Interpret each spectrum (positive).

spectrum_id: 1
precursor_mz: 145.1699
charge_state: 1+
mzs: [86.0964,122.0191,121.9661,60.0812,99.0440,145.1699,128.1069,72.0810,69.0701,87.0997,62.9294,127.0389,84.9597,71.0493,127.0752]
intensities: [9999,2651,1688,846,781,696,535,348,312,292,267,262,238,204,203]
ion: ["C5H12N+ (loss of C3H9N)",null,null,"C3H10N+ (loss of C5H11N)",null,"C8H21N2+ (precursor)",null,null,null,null,null,null,null,null,null]
-> Ion formula C8H21N2+; adduct and structure open. This scan alone may not settle the call. RT = 1.6 min.
Structure candidates for C8H21N2 [M]+, most likely first: C[N+](C)(C)CCCCCN: 0.37; not listed: 0.63

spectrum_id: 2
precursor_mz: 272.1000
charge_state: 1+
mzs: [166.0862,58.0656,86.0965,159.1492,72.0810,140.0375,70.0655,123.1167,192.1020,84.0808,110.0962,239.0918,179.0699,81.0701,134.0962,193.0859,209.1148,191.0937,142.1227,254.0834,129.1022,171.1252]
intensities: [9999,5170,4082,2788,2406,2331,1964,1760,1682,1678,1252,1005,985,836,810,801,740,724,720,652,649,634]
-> Fragments with one fitting formula: 134.0962 C9H12N+, 129.1022 C6H13N2O+, 110.0962 C7H12N+, 86.0965 C5H12N+, 84.0808 C5H10N+, 81.0701 C6H9+, 72.0810 C4H10N+, 70.0655 C4H8N+, 58.0656 C3H8N+. Possible markers: 86.0965 (leucine or isoleucine immonium), 84.0808 (lysine or pipecolate immonium), 70.0655 (proline immonium). Formula: undetermined. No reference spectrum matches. RT = 1.7 min

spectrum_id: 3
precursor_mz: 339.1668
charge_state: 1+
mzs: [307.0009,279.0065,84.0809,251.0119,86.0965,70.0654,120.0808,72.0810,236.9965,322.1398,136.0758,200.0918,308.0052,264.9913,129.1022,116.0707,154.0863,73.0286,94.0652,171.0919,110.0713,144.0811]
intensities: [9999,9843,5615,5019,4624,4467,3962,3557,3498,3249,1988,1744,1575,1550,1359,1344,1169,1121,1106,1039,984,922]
ion: [null,null,"C5H10N+",null,"C5H12N+","C4H8N+","C8H10N+","C4H10N+",null,"C15H20N3O5+ (loss of NH3)","C8H10NO+","C9H14NO4+",null,null,"C6H13N2O+","C5H10NO2+","C8H12NO2+","C3H5O2+","C6H8N+","C11H11N2+","C5H8N3+","C10H10N+"]
-> Ion formula probably C15H23N4O5+. This scan alone may not settle the call. RT = 1.7 min

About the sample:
Source given for the study: environmental samples
Mass spectrometer: Q Exactive
Preparation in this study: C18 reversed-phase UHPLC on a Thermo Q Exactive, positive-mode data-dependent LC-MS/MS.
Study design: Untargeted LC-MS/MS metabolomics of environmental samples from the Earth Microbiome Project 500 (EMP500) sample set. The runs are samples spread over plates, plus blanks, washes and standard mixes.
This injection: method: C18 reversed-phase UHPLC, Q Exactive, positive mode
Data set: EMP 500 Metabolomics
Keywords: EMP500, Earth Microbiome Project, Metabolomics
